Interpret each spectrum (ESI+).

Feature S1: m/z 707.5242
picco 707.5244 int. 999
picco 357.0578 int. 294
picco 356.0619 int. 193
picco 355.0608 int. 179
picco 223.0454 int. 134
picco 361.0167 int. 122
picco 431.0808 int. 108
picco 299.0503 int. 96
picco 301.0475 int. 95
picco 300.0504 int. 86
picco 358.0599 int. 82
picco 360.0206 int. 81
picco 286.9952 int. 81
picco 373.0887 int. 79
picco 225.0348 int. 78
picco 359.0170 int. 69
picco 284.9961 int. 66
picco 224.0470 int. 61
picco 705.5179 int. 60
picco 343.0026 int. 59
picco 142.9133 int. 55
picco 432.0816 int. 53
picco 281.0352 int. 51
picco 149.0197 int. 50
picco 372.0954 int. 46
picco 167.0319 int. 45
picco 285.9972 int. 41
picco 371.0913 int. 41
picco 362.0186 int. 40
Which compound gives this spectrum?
Tentative formulas, best first: C38H76O9P+, score 0.13. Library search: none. Elutes at 8.3 min.

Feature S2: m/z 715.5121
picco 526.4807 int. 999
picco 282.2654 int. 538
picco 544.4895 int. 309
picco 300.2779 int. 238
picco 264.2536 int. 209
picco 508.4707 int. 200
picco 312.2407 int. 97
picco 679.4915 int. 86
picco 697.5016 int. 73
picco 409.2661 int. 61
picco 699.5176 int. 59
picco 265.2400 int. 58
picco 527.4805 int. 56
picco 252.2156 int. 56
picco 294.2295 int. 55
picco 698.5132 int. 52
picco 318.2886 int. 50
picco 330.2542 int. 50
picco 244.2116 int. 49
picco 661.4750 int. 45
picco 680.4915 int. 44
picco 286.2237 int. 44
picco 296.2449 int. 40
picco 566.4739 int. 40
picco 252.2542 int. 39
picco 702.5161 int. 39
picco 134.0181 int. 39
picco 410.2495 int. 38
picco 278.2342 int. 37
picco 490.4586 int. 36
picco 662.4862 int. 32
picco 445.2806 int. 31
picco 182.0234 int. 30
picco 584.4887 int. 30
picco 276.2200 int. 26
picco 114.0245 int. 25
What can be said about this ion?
Tentative formulas, best first: C38H71N2O10+, score 0.24. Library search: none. Elutes at 7.6 min.

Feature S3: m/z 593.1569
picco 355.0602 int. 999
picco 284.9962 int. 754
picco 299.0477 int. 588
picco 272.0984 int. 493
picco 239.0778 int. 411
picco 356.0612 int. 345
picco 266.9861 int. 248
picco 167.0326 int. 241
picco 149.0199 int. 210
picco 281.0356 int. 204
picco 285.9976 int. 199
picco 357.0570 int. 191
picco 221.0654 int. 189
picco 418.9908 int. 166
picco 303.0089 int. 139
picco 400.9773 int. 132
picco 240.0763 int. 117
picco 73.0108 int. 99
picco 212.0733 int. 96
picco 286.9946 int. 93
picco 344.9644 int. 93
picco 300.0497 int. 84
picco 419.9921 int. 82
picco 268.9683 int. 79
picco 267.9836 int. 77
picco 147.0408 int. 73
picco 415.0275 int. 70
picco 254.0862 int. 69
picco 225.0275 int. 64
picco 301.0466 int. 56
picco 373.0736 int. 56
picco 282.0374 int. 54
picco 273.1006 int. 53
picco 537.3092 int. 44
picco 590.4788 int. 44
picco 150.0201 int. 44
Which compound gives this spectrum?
Tentative formulas, best first: C31H26N2NaO9+, score 0.10. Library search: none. Elutes at 8.7 min.

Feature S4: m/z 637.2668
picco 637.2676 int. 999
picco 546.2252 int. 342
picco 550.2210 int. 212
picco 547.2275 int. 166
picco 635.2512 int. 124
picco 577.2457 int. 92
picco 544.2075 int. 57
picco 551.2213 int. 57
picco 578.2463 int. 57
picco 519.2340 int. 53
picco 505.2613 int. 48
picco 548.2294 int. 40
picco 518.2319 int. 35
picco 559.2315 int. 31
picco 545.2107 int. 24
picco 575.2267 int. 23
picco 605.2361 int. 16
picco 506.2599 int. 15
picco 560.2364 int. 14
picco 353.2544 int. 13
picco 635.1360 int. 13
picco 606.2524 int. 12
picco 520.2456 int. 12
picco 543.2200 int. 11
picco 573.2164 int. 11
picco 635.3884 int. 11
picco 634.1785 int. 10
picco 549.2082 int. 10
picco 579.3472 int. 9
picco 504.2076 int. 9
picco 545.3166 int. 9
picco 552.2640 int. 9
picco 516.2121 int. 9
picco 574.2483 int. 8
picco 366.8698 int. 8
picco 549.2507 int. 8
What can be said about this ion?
Ion formula probably C35H41O11+. This spectrum alone may not be enough to confirm it. Elutes at 6.7 min.
Annotated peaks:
- 505.2613 C31H37O6+
- 519.2340 C31H35O7+
- 559.2315 C33H35O8+ (loss of C2H6O3)
- 575.2267 C33H35O9+ (loss of C2H6O2)
- 577.2457 C33H37O9+ (loss of C2H4O2)
- 605.2361 C34H37O10+ (loss of CH4O)
- 637.2676 precursor
Chance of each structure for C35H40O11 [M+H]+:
- chloramultilide D, CC=C(C)C(=O)OCC1(O)C2CC2C2(C)C3CC4(O)C5=C(C6=C(C)C(=O)OC6(O)C(O)C5(C)C5CC54)C34OC(=O)C(CO)=C4CC12 (0.11)
- not listed (0.89)

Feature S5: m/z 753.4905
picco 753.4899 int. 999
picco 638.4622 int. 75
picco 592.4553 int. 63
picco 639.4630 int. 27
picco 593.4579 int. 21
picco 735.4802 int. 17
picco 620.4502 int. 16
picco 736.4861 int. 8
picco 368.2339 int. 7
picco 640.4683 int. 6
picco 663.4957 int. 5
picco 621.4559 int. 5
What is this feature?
Tentative formulas, best first: C40H69N2O11+, score 0.09. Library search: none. Elutes at 7.4 min.

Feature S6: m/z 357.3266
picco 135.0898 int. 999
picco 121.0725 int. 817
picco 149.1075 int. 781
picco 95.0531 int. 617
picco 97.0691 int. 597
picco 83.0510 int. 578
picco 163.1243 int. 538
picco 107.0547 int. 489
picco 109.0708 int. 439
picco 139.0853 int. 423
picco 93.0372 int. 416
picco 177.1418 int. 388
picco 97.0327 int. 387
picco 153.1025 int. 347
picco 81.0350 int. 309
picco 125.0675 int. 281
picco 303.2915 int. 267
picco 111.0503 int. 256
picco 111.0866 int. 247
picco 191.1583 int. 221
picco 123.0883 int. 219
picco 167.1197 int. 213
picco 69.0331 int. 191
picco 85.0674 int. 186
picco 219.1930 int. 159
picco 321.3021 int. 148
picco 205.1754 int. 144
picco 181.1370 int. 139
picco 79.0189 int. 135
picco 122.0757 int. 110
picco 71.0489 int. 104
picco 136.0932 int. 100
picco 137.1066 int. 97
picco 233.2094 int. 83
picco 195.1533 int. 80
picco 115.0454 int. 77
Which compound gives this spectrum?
Neutral losses: 2 H2O to 321.3021, 3 H2O to 303.2915. Small ions: 79.0189 C5H3O+. Formula: undetermined. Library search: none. Elutes at 7.1 min.

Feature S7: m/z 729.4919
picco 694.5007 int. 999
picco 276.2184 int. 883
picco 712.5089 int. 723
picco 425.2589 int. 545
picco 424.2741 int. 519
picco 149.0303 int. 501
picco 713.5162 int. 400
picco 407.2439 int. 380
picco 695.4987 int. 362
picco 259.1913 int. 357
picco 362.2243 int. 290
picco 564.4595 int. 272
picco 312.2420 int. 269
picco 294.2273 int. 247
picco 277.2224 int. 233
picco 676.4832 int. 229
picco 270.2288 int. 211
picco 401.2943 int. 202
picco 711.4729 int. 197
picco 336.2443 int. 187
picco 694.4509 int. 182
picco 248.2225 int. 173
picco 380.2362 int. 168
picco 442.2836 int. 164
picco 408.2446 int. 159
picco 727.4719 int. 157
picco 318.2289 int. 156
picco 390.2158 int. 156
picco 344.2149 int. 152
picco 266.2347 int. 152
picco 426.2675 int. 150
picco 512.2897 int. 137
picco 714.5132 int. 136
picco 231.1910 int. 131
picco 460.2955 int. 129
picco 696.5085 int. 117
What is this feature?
Neutral losses: H2O to 711.4729, H2S to 695.4987, H2O + NH3 to 694.4509. Formula: undetermined. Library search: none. Elutes at 7.1 min.

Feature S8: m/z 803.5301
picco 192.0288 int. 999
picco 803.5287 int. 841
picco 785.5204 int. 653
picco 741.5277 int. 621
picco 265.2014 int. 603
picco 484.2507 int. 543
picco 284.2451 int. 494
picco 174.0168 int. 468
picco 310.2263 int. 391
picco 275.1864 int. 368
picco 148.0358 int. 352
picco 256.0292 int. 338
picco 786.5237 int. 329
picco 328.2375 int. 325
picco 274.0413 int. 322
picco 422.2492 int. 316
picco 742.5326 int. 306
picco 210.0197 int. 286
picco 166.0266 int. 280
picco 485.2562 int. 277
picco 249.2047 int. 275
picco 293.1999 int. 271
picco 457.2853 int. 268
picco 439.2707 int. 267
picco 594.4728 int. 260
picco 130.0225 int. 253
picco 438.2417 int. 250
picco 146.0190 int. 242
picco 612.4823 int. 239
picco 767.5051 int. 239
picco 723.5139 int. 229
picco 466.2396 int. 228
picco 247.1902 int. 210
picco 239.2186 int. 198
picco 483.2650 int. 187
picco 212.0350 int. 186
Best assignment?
Neutral losses: 2 H2O to 767.5051. Formula: undetermined. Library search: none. Elutes at 7.4 min.

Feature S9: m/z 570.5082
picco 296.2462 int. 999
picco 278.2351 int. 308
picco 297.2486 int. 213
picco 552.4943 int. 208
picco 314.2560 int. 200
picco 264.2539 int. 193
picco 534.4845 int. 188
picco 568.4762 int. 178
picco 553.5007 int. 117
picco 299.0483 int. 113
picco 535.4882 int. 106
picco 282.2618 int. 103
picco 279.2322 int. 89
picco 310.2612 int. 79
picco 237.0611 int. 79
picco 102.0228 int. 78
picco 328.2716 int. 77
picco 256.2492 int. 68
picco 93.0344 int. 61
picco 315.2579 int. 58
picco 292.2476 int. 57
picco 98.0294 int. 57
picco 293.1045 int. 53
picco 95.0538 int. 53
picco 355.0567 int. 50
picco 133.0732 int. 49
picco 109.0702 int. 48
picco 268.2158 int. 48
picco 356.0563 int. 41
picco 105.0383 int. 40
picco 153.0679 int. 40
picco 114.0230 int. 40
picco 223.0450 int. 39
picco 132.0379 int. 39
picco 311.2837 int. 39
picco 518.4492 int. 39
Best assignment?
Neutral losses: H2O to 552.4943, 2 H2O to 534.4845. Small ions: 93.0344 C6H5O+. Formula: undetermined. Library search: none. Elutes at 8.5 min.

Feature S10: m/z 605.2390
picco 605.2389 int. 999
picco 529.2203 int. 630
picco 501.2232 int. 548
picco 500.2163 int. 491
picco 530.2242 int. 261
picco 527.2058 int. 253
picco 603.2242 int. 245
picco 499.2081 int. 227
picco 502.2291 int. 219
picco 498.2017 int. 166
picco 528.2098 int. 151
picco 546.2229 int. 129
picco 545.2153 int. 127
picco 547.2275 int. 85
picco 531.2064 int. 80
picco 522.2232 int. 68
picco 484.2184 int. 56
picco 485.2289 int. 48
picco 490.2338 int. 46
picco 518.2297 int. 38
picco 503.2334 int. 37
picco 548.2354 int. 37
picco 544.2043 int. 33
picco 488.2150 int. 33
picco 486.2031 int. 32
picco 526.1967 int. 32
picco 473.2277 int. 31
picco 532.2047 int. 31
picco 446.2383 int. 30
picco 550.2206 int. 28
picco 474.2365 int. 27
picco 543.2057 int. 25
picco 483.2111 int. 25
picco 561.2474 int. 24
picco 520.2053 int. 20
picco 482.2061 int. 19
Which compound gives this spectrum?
[M+H]+ of C35H32N4O6; best candidate, uncertain: C=Cc1c(C)c2cc3nc(c4c5[nH]c(cc6nc(cc1[nH]2)C(C)=C6CC)c(C)c5C(=O)C4(O)C(=O)OC)C(C=CC(=O)O)=C3C. Likely class: Tetrapyrroles and derivatives. Elutes at 6.7 min.
Annotated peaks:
- 484.2184 C29H30N3O4+
- 490.2338 C33H32NO3+
- 500.2163 C29H30N3O5+
- 522.2232 C33H32NO5+ (loss of C2HN3O)
- 527.2058 C33H27N4O3+ (loss of C2H6O3)
- 528.2098 C30H30N3O6+ (loss of C5H3N)
- 529.2203 C33H29N4O3+ (loss of C2H4O3)
- 531.2064 C32H27N4O4+ (loss of C3H6O2)
- 545.2153 C33H29N4O4+ (loss of C2H4O2)
- 550.2206 C34H32NO6+ (loss of CHN3)
- 605.2389 precursor
Chance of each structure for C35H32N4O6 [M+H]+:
- C=Cc1c(C)c2cc3nc(c4c5[nH]c(cc6nc(cc1[nH]2)C(C)=C6CC)c(C)c5C(=O)C4(O)C(=O)OC)C(C=CC(=O)O)=C3C (0.52)
- not listed (0.48)

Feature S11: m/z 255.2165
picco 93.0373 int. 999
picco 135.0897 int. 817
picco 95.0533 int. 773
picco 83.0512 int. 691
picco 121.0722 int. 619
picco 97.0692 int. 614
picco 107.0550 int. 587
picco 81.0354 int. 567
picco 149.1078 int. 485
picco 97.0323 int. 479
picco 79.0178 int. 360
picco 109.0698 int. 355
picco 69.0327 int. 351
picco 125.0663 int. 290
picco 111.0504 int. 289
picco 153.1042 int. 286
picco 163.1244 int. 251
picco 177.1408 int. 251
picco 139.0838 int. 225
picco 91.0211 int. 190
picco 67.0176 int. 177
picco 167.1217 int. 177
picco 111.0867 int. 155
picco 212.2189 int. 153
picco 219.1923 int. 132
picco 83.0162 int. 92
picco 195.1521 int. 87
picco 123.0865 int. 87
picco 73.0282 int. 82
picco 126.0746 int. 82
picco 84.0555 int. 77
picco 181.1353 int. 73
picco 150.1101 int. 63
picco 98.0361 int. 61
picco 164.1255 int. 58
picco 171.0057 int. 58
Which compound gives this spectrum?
Neutral losses: 2 H2O to 219.1923. Formula: undetermined. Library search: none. Elutes at 6.5 min.

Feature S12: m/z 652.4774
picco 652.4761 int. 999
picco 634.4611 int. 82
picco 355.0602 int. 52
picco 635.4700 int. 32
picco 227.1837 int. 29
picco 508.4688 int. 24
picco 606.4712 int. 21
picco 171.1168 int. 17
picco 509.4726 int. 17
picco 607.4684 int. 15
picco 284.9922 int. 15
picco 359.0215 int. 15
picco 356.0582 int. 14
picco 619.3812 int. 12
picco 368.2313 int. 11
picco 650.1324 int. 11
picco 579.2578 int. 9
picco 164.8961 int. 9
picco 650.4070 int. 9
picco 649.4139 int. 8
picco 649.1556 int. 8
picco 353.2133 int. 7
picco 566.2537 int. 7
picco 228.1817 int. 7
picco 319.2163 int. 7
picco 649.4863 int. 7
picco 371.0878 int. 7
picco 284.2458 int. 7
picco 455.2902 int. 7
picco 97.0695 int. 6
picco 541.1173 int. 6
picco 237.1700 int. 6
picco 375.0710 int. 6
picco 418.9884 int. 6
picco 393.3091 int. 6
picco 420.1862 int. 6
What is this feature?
Neutral losses: H2O to 634.4611. Small ions: 171.1168 C13H15+. Formula: undetermined. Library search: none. Elutes at 7.9 min.

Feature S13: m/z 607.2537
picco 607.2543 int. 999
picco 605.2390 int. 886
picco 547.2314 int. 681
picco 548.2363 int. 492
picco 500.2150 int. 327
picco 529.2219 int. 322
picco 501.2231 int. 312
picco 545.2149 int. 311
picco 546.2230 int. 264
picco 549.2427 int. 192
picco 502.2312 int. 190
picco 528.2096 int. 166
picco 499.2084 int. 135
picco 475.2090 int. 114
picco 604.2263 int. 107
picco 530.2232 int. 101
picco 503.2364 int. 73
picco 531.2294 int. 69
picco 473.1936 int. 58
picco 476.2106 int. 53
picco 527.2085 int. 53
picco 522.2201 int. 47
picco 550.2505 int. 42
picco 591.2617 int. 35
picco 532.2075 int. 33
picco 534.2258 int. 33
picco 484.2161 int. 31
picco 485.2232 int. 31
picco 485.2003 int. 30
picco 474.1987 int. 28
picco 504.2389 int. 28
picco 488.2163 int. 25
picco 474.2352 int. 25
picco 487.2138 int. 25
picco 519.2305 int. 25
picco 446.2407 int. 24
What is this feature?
Ion formula probably C32H40NaO10+. Elutes at 6.6 min.
Annotated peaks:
- 475.2090 C27H32NaO6+
- 549.2427 C30H38NaO8+ (loss of C2H2O2)
- 607.2543 precursor

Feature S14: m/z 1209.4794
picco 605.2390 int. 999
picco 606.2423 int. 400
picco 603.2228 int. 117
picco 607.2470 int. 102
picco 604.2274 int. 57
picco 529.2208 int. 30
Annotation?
Ion formula probably C70H65N8O12+. Another ion of the same compound would help confirm this. Some main peaks are unassigned, so the spectrum may be mixed. Elutes at 6.7 min.

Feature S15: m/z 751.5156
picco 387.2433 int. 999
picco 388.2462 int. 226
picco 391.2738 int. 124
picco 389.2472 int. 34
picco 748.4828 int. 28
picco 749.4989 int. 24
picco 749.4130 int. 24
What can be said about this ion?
Tentative formulas, best first: C39H76O11P+, score 0.11. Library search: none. Elutes at 6.5 min.

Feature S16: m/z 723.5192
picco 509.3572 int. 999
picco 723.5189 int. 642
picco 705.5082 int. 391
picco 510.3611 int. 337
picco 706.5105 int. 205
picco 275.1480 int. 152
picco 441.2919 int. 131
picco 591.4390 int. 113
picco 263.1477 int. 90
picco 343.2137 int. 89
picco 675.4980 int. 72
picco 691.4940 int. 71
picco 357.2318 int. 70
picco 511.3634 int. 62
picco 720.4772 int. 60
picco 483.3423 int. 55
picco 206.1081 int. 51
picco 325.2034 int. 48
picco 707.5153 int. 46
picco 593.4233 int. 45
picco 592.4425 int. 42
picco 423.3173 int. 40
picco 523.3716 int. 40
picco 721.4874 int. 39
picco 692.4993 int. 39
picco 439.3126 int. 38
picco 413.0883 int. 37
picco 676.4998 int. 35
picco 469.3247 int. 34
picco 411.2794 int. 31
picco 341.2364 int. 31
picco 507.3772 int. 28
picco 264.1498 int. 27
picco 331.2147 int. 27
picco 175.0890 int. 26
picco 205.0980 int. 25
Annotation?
Tentative formulas, best first: C40H71N2O9+, score 0.13. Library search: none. Elutes at 8.2 min.

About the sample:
Study organism: Rivulariaceae
MS platform: maXis
This injection: method: C18 reversed phase LC-MS/MS, maXis Q-TOF, ESI
Data set: Cyanobacteria extracts and fractions - LC-MSMS
Keywords: Rivulariaceae, Cyanobacteria
MassIVE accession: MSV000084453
